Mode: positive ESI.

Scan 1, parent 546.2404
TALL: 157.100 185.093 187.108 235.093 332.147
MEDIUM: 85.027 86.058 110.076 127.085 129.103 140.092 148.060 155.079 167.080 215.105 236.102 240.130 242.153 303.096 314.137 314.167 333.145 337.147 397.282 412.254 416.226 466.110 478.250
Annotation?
Tentative composition C22H36N5O11+. Estimated probability 0.55. Eluted at 100 s.
Peak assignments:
- m/z 412.254 C19H34N5O5+
- m/z 333.145 C17H21N2O5+
- m/z 314.167 C9H24N5O7+
- m/z 314.137 C15H22O7+•
- m/z 303.096 C12H17NO8+•
- m/z 242.153 C16H20NO+
- m/z 240.130 C6H18N5O5+
- m/z 236.102 C11H14N3O3+
- m/z 235.093 C8H15N2O6+
- m/z 215.105 C12H13N3O+•
- m/z 187.108 C8H15N2O3+
- m/z 185.093 C8H13N2O3+
- m/z 167.080 C6H9N5O+•
- m/z 148.060 C5H10NO4+
- m/z 129.103 C6H13N2O+

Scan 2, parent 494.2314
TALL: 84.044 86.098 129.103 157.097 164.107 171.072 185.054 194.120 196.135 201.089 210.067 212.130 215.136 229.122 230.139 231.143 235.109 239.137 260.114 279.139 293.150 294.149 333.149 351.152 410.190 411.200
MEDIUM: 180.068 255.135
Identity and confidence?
Tentative composition C20H36N3O11+. This scan alone may not settle the call. Estimated probability 0.67. Eluted at 98 s.
Peak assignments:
- m/z 411.200 C19H29N3O7+•
- m/z 410.190 C19H28N3O7+ (loss of CH8O4)
- m/z 333.149 C10H25N2O10+
- m/z 260.114 C11H18NO6+
- m/z 255.135 C12H19N2O4+
- m/z 235.109 C12H15N2O3+
- m/z 230.139 C11H20NO4+
- m/z 229.122 C15H17O2+
- m/z 212.130 C14H16N2+•
- m/z 201.089 C11H11N3O+•
- m/z 180.068 C12H8N2+•
- m/z 164.107 C10H14NO+
- m/z 157.097 C7H13N2O2+
- m/z 129.103 C6H13N2O+
- m/z 84.044 C4H6NO+

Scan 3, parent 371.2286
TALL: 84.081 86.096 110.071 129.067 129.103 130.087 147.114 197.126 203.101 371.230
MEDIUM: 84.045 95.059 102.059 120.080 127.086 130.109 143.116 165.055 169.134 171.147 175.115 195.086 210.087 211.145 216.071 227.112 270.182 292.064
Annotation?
Ion formula C17H31N4O5+; adduct and structure open. Eluted at 96 s.

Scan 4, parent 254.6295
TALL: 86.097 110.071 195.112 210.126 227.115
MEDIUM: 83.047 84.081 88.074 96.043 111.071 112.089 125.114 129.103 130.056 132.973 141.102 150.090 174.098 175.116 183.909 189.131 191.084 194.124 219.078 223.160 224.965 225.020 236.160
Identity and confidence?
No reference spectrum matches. Formula: undetermined. Eluted at 91 s.

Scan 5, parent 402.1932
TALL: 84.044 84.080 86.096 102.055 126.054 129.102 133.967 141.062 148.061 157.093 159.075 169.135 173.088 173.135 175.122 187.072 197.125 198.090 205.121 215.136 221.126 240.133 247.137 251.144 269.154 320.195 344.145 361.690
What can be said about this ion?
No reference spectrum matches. Formula: undetermined. Small ions: 102.055 C4H8NO2+, 86.096 C5H12N+, 84.080 C5H10N+, 84.044 C4H6NO+. Possible markers: 86.096 (leucine or isoleucine immonium), 84.080 (lysine or pipecolate immonium), 84.044 (glutamate or glutamine fragment). Eluted at 103 s.

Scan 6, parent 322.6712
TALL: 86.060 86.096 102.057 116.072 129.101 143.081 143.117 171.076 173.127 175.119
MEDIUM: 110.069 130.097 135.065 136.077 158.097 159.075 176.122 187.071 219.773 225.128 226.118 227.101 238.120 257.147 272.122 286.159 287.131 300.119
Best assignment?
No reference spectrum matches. Formula: undetermined. Small ions: 86.096 C5H12N+, 86.060 C4H8NO+. Possible markers: 86.096 (leucine or isoleucine immonium). Eluted at 91 s.

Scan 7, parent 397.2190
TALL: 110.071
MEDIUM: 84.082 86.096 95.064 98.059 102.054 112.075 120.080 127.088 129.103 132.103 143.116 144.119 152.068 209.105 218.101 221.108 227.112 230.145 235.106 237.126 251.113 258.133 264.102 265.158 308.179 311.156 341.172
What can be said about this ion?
Tentative composition C17H29N6O5+. This scan alone may not settle the call. Estimated probability 0.74. Eluted at 96 s.
Peak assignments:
- m/z 258.133 C12H20NO5+
- m/z 251.113 C11H15N4O3+
- m/z 237.126 C15H15N3+•
- m/z 221.108 C15H13N2+
- m/z 132.103 C6H14NO2+
- m/z 110.071 C5H8N3+
- m/z 98.059 C5H8NO+
- m/z 86.096 C5H12N+

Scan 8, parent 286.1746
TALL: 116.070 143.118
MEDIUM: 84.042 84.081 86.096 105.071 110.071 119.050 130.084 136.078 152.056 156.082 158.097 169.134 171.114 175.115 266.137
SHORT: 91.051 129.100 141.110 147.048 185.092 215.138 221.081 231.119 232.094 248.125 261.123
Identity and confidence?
Ion C13H24N3O4+, likely [M+H]+ of C13H23N3O4; structure open. This scan alone may not settle the call. Estimated probability 0.73. Eluted at 91 s.
Peak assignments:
- m/z 215.138 C10H19N2O3+ (loss of C3H5NO)
- m/z 185.092 C8H13N2O3+
- m/z 169.134 C9H17N2O+
- m/z 158.097 C11H12N+
- m/z 143.118 C7H15N2O+
- m/z 119.050 C8H7O+
- m/z 116.070 C5H10NO2+
- m/z 110.071 C5H8N3+
- m/z 105.071 C8H9+
- m/z 91.051 C2H7N2O2+
- m/z 86.096 C5H12N+
- m/z 84.081 C5H10N+
Chance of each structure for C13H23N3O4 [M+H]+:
- CC(C)CC(N)C(=O)NCC(=O)N1CCCC1C(=O)O 12%
- Ile-Gly-Pro, CCC(C)C(N)C(=O)NCC(=O)N1CCCC1C(=O)O 9%
- Gly-Ile-Pro, CCC(C)C(NC(=O)CN)C(=O)N1CCCC1C(=O)O 9%
- Gly-Leu-Pro, CC(C)CC(NC(=O)CN)C(=O)N1CCCC1C(=O)O 8%
- Ala-Val-Pro, CC(N)C(=O)NC(C(=O)N1CCCC1C(=O)O)C(C)C 5%
- other 57%

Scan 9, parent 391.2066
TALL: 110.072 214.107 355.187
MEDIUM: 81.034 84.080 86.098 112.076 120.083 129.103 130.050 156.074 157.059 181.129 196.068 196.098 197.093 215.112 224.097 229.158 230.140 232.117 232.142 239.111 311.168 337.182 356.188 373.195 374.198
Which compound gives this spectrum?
Ion C17H31N2O8+, likely [M+H]+ of C17H30N2O8; structure open. This scan alone may not settle the call. Estimated probability 0.76. Eluted at 102 s.
Peak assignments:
- m/z 373.195 C17H29N2O7+ (loss of H2O)
- m/z 355.187 C17H27N2O6+ (loss of 2 H2O)
- m/z 232.117 C10H18NO5+
- m/z 229.158 C16H21O+
- m/z 214.107 C10H16NO4+
- m/z 197.093 C9H13N2O3+
- m/z 196.098 C10H14NO3+
- m/z 130.050 C5H8NO3+
- m/z 129.103 C6H13N2O+
- m/z 112.076 C6H10NO+
- m/z 84.080 C5H10N+
- m/z 81.034 C5H5O+

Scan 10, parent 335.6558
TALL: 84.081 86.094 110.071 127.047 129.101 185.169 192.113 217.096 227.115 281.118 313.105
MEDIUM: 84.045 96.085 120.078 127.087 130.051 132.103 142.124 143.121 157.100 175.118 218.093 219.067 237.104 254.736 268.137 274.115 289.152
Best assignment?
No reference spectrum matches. Formula: undetermined. Small ions: 130.051 C5H8NO3+, 127.087 C6H11N2O+, 110.071 C5H8N3+, 84.081 C5H10N+, 84.045 C4H6NO+. Possible markers: 110.071 (histidine immonium), 84.081 (lysine or pipecolate immonium), 84.045 (glutamate or glutamine fragment). Eluted at 105 s.

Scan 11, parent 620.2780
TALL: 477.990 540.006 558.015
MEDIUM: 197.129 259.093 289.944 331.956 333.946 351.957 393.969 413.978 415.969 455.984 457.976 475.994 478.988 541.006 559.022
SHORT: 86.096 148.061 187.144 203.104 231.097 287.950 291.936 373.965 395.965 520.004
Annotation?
Ion formula C25H42N5O13+; adduct and structure open. This scan alone may not settle the call. Much of the strong signal is not assigned to this ion. Eluted at 102 s.

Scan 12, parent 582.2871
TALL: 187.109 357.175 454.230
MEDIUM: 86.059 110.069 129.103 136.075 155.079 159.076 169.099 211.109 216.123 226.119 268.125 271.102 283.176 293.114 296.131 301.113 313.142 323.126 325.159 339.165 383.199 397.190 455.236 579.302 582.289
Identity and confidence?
Tentative composition C25H40N7O9+. This scan alone may not settle the call. Estimated probability 0.58. Eluted at 102 s.
Peak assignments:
- m/z 582.289 C25H40N7O9+ (precursor)
- m/z 454.230 C20H32N5O7+
- m/z 296.131 C7H18N7O6+
- m/z 268.125 C7H18N5O6+
- m/z 226.119 C10H16N3O3+
- m/z 216.123 C10H18NO4+
- m/z 211.109 C10H15N2O3+
- m/z 159.076 C6H11N2O3+
- m/z 155.079 C5H9N5O+•
- m/z 136.075 C8H10NO+
- m/z 86.059 C4H8NO+

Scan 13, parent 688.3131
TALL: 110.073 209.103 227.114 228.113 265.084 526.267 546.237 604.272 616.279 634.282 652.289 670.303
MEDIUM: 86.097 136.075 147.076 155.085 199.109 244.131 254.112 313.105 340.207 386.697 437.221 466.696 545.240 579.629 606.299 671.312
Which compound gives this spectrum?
Tentative composition C40H42N5O6+. Estimated probability 0.55. Eluted at 106 s.
Peak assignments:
- m/z 671.312 C40H41N5O5+•
- m/z 670.303 C40H40N5O5+ (loss of H2O)
- m/z 652.289 C40H38N5O4+ (loss of 2 H2O)
- m/z 634.282 C40H36N5O3+ (loss of 3 H2O)
- m/z 616.279 C38H38N3O5+ (loss of C2H4N2O)
- m/z 545.240 C30H33N4O6+
- m/z 437.221 C29H29N2O2+
- m/z 340.207 C25H26N+
- m/z 313.105 C16H15N3O4+•
- m/z 265.084 C15H11N3O2+•
- m/z 254.112 C11H16N3O4+
- m/z 228.113 C13H14N3O+
- m/z 227.114 C9H15N4O3+
- m/z 209.103 C9H13N4O2+
- m/z 199.109 C12H13N3+•
- m/z 155.085 C12H11+
- m/z 147.076 C5H11N2O3+
- m/z 136.075 C8H10NO+
- m/z 86.097 C5H12N+

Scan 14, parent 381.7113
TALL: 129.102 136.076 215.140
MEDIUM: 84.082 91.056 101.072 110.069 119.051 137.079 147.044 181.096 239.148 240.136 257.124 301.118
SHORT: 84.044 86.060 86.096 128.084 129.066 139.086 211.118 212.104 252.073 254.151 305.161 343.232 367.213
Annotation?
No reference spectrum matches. Formula: undetermined. Small ions: 136.076 C8H10NO+, 84.082 C5H10N+. Possible markers: 136.076 (tyrosine immonium). Eluted at 103 s.

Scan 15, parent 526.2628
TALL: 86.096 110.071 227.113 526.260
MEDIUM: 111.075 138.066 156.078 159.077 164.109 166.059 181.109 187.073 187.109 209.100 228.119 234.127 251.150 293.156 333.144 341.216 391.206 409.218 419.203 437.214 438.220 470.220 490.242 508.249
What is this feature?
Tentatively CC(C)CC(NC(=O)CNC(=O)C(N)CCC(=O)O)C(=O)NC(Cc1cnc[nH]1)C(=O)NC(C)C(=O)O or a related isomer (C22H35N7O8, [M+H]+). Estimated probability 0.51. Eluted at 93 s.
Peak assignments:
- m/z 526.260 C22H36N7O8+ (precursor)
- m/z 508.249 C22H34N7O7+ (loss of H2O)
- m/z 490.242 C22H32N7O6+ (loss of 2 H2O)
- m/z 437.214 C19H29N6O6+ (loss of C3H7NO2)
- m/z 419.203 C19H27N6O5+
- m/z 409.218 C18H29N6O5+
- m/z 391.206 C17H31N2O8+
- m/z 333.144 C17H21N2O5+
- m/z 293.156 C9H21N6O5+
- m/z 234.127 C17H16N+
- m/z 187.073 C8H7N6+
- m/z 181.109 C8H13N4O+
- m/z 159.077 C6H11N2O3+
- m/z 138.066 C6H8N3O+
- m/z 110.071 C5H8N3+
- m/z 86.096 C5H12N+
Chance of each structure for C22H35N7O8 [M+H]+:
- CC(C)CC(NC(=O)CNC(=O)C(N)CCC(=O)O)C(=O)NC(Cc1cnc[nH]1)C(=O)NC(C)C(=O)O 13%
- other 87%

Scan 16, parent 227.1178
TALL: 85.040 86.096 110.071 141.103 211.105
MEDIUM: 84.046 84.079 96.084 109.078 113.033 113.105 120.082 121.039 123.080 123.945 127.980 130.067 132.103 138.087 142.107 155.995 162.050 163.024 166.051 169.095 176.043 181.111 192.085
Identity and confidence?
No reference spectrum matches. Formula: undetermined. Small ions: 132.103 C6H14NO2+, 120.082 C8H10N+, 86.096 C5H12N+, 85.040 C3H5N2O+. Possible markers: 86.096 (leucine or isoleucine immonium). Eluted at 98 s.

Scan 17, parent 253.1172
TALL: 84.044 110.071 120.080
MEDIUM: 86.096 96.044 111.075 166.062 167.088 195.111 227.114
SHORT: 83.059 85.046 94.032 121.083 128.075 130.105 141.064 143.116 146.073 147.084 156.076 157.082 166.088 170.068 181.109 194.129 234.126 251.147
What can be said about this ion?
Ion formula C12H17N2O4+; adduct and structure open. This scan alone may not settle the call. Much of the strong signal is not assigned to this ion. Eluted at 99 s.

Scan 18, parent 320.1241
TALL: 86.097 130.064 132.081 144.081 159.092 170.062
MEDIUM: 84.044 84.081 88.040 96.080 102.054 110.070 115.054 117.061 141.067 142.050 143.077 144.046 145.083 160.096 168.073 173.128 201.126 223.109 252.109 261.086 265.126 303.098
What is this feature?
Likely Tryptophyl-Aspartate, NC(Cc1c[nH]c2ccccc12)C(=O)NC(CC(=O)O)C(=O)O or a close isomer (C15H17N3O5, [M+H]+). Estimated probability 0.72. Eluted at 105 s.
Peak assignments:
- m/z 303.098 C15H15N2O5+ (loss of NH3)
- m/z 261.086 C13H13N2O4+ (loss of C2H5NO)
- m/z 223.109 C11H15N2O3+ (loss of C4H3NO2)
- m/z 159.092 C10H11N2+
- m/z 144.081 C10H10N+
- m/z 142.050 C6H8NO3+
- m/z 132.081 C9H10N+
- m/z 115.054 C9H7+
- m/z 96.080 C6H10N+
- m/z 88.040 C3H6NO2+
- m/z 86.097 C5H12N+
- m/z 84.081 C5H10N+
- m/z 84.044 C4H6NO+
Chance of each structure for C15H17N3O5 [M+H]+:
- Tryptophyl-Aspartate, NC(Cc1c[nH]c2ccccc12)C(=O)NC(CC(=O)O)C(=O)O 72%
- other 28%

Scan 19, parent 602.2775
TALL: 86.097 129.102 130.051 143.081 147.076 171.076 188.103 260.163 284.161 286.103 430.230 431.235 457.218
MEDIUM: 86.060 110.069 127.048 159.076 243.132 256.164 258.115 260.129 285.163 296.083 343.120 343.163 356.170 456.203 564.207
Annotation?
Ion C24H40N7O11+, likely [M+H]+ of C24H39N7O11; structure open. Likely class: Carboxylic acids and derivatives. This scan alone may not settle the call. Estimated probability 0.90. Eluted at 96 s.
Peak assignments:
- m/z 456.203 C14H30N7O10+
- m/z 431.235 C15H35N4O10+
- m/z 356.170 C17H26NO7+
- m/z 343.120 C8H19N6O9+
- m/z 286.103 C11H16N3O6+
- m/z 260.163 C12H18N7+
- m/z 260.129 C15H18NO3+
- m/z 243.132 C9H17N5O3+•
- m/z 188.103 C7H14N3O3+
- m/z 171.076 C7H11N2O3+
- m/z 159.076 C6H11N2O3+
- m/z 147.076 C5H11N2O3+
- m/z 143.081 C6H11N2O2+
- m/z 130.051 C5H8NO3+
- m/z 129.102 C6H13N2O+
- m/z 86.097 C5H12N+
- m/z 86.060 C4H8NO+

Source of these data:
Organism or sample type: Flavonifractor plautii
MS platform: maXis
Sample: material: bacterial culture; strain: Clostridium orbiscindens 1_3_50AFAA; extract: methanol; method: polar C18 reverse phase, positive ESI, maXis Q-ToF; time: 72 h anaerobic incubation; medium: reinforced clostridial medium with bile salts
Study: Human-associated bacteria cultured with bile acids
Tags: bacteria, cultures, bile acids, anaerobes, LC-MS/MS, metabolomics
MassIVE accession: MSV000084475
